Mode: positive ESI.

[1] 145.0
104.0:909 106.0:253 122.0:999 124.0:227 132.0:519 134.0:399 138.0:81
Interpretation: Reads as inorganic or metal-containing ion. RT = 770 s

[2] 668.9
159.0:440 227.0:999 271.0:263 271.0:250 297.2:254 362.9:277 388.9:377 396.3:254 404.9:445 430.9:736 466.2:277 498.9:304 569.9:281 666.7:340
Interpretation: Reads as inorganic or metal-containing ion. RT = 777 s

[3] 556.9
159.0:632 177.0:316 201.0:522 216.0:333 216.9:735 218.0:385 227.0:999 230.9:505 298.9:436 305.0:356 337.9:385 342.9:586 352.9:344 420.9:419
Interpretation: Reads as inorganic or metal-containing ion. RT = 779 s

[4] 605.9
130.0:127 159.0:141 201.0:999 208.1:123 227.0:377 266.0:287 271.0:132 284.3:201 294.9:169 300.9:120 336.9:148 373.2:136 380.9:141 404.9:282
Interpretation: Reads as inorganic or metal-containing ion. RT = 780 s

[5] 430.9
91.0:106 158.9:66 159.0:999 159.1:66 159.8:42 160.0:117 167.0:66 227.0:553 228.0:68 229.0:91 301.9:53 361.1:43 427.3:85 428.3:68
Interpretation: Reads as inorganic or metal-containing ion. RT = 784 s

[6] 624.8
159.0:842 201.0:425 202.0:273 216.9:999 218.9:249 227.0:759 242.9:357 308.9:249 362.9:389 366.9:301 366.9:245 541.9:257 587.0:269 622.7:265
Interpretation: Reads as inorganic or metal-containing ion. RT = 784 s

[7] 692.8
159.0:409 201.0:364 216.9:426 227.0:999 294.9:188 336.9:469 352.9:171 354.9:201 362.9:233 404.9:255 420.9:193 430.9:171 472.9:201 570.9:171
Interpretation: Reads as inorganic or metal-containing ion. RT = 786 s

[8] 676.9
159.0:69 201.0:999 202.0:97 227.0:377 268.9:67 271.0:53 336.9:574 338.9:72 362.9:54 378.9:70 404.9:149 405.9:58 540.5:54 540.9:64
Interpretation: Reads as inorganic or metal-containing ion. RT = 788 s

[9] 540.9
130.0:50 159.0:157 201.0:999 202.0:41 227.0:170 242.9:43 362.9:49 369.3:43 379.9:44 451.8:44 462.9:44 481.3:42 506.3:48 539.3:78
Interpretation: Reads as inorganic or metal-containing ion. RT = 793 s

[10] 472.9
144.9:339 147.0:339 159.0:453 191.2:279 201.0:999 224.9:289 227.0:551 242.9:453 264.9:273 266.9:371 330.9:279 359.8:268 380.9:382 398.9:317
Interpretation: Reads as inorganic or metal-containing ion. RT = 793 s

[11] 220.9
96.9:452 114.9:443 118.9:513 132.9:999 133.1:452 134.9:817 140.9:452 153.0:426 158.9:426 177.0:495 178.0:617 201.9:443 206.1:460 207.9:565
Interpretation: Reads as inorganic or metal-containing ion. RT = 795 s

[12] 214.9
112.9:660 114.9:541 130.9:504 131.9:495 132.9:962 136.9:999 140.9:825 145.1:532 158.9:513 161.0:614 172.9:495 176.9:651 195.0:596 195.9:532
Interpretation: Reads as inorganic or metal-containing ion. RT = 795 s

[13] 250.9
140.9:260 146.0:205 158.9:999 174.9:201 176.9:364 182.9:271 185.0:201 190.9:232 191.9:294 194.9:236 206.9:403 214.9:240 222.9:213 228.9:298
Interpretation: Reads as inorganic or metal-containing ion. RT = 797 s

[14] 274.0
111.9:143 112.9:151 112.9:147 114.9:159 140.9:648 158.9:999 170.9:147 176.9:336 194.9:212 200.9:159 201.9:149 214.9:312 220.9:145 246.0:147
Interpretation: Reads as inorganic or metal-containing ion. RT = 798 s

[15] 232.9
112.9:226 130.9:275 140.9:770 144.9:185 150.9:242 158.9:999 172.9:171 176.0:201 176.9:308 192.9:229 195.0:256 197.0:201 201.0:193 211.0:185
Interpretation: Reads as inorganic or metal-containing ion. RT = 799 s

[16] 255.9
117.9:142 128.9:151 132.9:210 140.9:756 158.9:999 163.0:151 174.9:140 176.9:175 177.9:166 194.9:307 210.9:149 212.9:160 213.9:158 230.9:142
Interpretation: Reads as inorganic or metal-containing ion. RT = 800 s

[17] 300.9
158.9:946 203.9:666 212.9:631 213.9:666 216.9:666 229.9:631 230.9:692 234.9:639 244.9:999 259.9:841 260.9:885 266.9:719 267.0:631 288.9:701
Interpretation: Reads as inorganic or metal-containing ion. RT = 804 s

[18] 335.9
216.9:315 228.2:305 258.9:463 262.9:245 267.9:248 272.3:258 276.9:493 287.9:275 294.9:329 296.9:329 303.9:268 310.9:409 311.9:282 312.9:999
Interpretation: Reads as inorganic or metal-containing ion. RT = 804 s

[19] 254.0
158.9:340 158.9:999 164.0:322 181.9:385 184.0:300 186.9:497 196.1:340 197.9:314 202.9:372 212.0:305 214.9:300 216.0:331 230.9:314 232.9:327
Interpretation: Reads as inorganic or metal-containing ion. RT = 805 s

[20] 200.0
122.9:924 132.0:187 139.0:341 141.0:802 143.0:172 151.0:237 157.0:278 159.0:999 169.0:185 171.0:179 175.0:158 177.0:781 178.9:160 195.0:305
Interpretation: Reads as inorganic or metal-containing ion. RT = 806 s

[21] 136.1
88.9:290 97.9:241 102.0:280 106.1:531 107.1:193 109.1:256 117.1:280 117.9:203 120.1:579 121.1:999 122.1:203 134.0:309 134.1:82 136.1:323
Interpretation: Ion formula probably C9H14N+. RT = 806 s

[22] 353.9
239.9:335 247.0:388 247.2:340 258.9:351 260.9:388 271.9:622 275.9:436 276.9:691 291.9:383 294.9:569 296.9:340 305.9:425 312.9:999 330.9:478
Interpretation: Reads as inorganic or metal-containing ion. RT = 808 s

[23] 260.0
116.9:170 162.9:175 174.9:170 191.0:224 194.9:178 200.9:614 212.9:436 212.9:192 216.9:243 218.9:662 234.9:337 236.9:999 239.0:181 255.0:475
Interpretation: Reads as inorganic or metal-containing ion. RT = 808 s

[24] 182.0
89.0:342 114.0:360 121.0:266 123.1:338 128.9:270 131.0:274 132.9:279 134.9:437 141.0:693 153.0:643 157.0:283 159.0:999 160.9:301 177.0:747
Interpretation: Reads as inorganic or metal-containing ion. RT = 809 s

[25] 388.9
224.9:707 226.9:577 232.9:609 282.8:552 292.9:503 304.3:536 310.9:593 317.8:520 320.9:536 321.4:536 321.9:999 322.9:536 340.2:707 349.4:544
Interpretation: Reads as inorganic or metal-containing ion. RT = 809 s

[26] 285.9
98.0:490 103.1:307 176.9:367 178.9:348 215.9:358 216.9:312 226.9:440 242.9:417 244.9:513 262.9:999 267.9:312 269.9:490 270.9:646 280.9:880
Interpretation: Reads as inorganic or metal-containing ion. RT = 810 s

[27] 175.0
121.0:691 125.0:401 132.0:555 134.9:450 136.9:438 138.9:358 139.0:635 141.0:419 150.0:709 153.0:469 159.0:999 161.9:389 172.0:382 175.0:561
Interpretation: Reads as inorganic or metal-containing ion. RT = 811 s

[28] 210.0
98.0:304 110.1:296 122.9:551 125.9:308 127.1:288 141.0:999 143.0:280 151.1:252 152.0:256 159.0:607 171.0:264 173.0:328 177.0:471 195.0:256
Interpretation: Reads as inorganic or metal-containing ion. RT = 812 s

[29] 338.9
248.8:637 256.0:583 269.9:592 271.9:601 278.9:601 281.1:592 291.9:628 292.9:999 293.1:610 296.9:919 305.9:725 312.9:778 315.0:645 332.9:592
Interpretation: Reads as inorganic or metal-containing ion. RT = 812 s

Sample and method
Organism: Homo sapiens
MS platform: maXis
Material: sputum
Extract: ethyl acetate then methanol
Method: maXis qTOF, positive mode
Clinical group: cystic fibrosis
Project: 4y longitudinal
Tags: cystic fibrosis, sputum
MassIVE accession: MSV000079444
